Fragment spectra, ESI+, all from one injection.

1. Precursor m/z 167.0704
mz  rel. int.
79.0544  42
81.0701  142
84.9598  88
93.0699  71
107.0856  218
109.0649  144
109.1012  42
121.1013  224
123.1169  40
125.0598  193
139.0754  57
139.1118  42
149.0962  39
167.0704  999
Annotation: C9H11O3+; most likely C9H10O3 as [M+H]+. No structure assigned. Observed at 6.8 min.
Peaks: m/z 79.0544 C6H7+ loss of C3H4O3 | m/z 81.0701 C6H9+ loss of C3H2O3 | m/z 93.0699 C7H9+ loss of C2H2O3 | m/z 109.0649 C7H9O+ loss of C2H2O2 | m/z 125.0598 C7H9O2+ loss of C2H2O | m/z 139.0754 C8H11O2+ loss of CO | m/z 167.0704 C9H11O3+ (precursor)

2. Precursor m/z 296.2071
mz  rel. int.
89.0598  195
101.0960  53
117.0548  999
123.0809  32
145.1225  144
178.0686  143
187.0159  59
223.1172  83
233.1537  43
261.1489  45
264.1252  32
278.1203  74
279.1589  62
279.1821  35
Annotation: C13H30NO6+; most likely C13H26O6 as [M+NH4]+. No structure assigned. Likely class: Carboxylic acids and derivatives. Observed at 7.1 min.
Peaks: m/z 89.0598 C4H9O2+ | m/z 101.0960 C6H13O+ | m/z 117.0548 C5H9O3+ | m/z 145.1225 C8H17O2+ | m/z 223.1172 C9H19O6+ loss of C4H11N
Possible structures for C13H26O6 [M+NH4]+ (probability): methyl 2-[2-[2-(2-butoxyethoxy)ethoxy]ethoxy]acetate, CCCCOCCOCCOCCOCC(=O)OC 44% | 3-[2-[2-(2-butoxyethoxy)ethoxy]ethoxy]propanoic acid, CCCCOCCOCCOCCOCCC(=O)O 3% | not listed 53%

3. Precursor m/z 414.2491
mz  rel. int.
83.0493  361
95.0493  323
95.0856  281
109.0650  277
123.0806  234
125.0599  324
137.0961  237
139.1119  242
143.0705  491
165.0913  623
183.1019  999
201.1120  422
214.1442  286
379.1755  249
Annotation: C21H36NO7+; most likely C21H35NO7 as [M+H]+. No structure assigned. Observed at 6.9 min.
Peaks: m/z 83.0493 C5H7O+ | m/z 95.0493 C6H7O+ | m/z 95.0856 C7H11+ | m/z 109.0650 C7H9O+ | m/z 125.0599 C7H9O2+ | m/z 137.0961 C9H13O+ | m/z 139.1119 C9H15O+ | m/z 143.0705 C7H11O3+ | m/z 165.0913 C10H13O2+ | m/z 183.1019 C10H15O3+ | m/z 201.1120 C10H17O4+ | m/z 214.1442 C11H20NO3+

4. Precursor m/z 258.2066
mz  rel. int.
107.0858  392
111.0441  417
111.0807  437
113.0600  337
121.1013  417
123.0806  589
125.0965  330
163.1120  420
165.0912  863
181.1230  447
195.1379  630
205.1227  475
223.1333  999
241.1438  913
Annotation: C14H28NO3+; most likely C14H24O3 as [M+NH4]+. No structure assigned. A better scan would help confirm this. Observed at 6.8 min.
Peaks: m/z 107.0858 C8H11+ | m/z 111.0441 C6H7O2+ | m/z 111.0807 C7H11O+ | m/z 113.0600 C6H9O2+ | m/z 125.0965 C8H13O+ | m/z 163.1120 C11H15O+ loss of C3H13NO2 | m/z 181.1230 C11H17O2+ loss of C3H11NO | m/z 195.1379 C12H19O2+ loss of C2H9NO

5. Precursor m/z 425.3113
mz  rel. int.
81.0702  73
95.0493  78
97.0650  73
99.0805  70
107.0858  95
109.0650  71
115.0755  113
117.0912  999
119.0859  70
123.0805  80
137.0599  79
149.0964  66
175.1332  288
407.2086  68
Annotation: Likely PPG (7), CC(O)COC(C)COC(C)COC(C)COC(C)COC(C)COC(C)CO or a close isomer (C21H44O8, [M+H]+). Likely class: Organooxygen compounds. Observed at 7.0 min.
Peaks: m/z 81.0702 C6H9+ | m/z 95.0493 C6H7O+ | m/z 97.0650 C6H9O+ | m/z 99.0805 C6H11O+ | m/z 107.0858 C8H11+ | m/z 109.0650 C7H9O+ | m/z 115.0755 C6H11O2+ | m/z 117.0912 C6H13O2+ | m/z 119.0859 C9H11+ | m/z 137.0599 C8H9O2+ | m/z 149.0964 C10H13O+ | m/z 175.1332 C9H19O3+
Possible structures for C21H44O8 [M+H]+ (probability): PPG (7), CC(O)COC(C)COC(C)COC(C)COC(C)COC(C)COC(C)CO 29% | CC(O)COCC(C)OCC(C)OCC(C)OCC(C)OCC(C)OCC(C)O 5% | OCCCOCCCOCCCOCCCOCCCOCCCOCCCO 4% | not listed 62%

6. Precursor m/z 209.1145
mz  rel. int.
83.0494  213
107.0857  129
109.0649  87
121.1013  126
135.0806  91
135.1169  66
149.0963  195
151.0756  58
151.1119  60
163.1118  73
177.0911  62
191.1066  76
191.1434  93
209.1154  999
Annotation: Ion formula probably C10H18NaO3+. A better scan would help confirm this. Observed at 7.2 min.
Peaks: m/z 83.0494 C5H7O+ | m/z 107.0857 C8H11+ | m/z 109.0649 C7H9O+ | m/z 135.0806 C9H11O+ loss of CH7NaO2 | m/z 135.1169 C10H15+ loss of H3NaO3 | m/z 149.0963 C10H13O+ loss of H5NaO2 | m/z 151.1119 C10H15O+ loss of H3NaO2 | m/z 209.1154 C10H18NaO3+ (precursor)

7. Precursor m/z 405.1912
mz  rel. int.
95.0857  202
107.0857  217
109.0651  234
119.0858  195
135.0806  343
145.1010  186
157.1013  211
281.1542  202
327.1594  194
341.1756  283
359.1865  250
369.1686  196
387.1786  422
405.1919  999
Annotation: C22H29O7+; most likely C22H28O7 as [M+H]+. No structure assigned. Observed at 6.9 min.
Peaks: m/z 95.0857 C7H11+ | m/z 107.0857 C8H11+ | m/z 109.0651 C7H9O+ | m/z 119.0858 C9H11+ | m/z 135.0806 C9H11O+ | m/z 145.1010 C11H13+ | m/z 157.1013 C12H13+ | m/z 281.1542 C19H21O2+ | m/z 327.1594 C20H23O4+ loss of C2H6O3 | m/z 341.1756 C21H25O4+ loss of CH2O2 + H2O | m/z 359.1865 C21H27O5+ loss of CH2O2 | m/z 405.1919 C22H29O7+ (precursor)

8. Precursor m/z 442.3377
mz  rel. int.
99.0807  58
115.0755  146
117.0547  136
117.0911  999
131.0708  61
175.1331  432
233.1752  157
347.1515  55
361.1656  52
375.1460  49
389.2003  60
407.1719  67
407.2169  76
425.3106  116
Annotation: Tentatively PPG (7), CC(O)COC(C)COC(C)COC(C)COC(C)COC(C)COC(C)CO (C21H44O8, [M+NH4]+). Likely class: Organooxygen compounds. Observed at 7.1 min.
Peaks: m/z 99.0807 C6H11O+ | m/z 115.0755 C6H11O2+ | m/z 117.0547 C5H9O3+ | m/z 117.0911 C6H13O2+ | m/z 131.0708 C6H11O3+ | m/z 175.1331 C9H19O3+ | m/z 233.1752 C12H25O4+ | m/z 425.3106 C21H45O8+ loss of NH3
Possible structures for C21H44O8 [M+NH4]+ (probability): PPG (7), CC(O)COC(C)COC(C)COC(C)COC(C)COC(C)COC(C)CO 63% | CC(O)COCC(C)OCC(C)OCC(C)OCC(C)OCC(C)OCC(C)O 4% | not listed 33%

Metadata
Source given for the study: environmental samples
Acquired on: Q Exactive
Material: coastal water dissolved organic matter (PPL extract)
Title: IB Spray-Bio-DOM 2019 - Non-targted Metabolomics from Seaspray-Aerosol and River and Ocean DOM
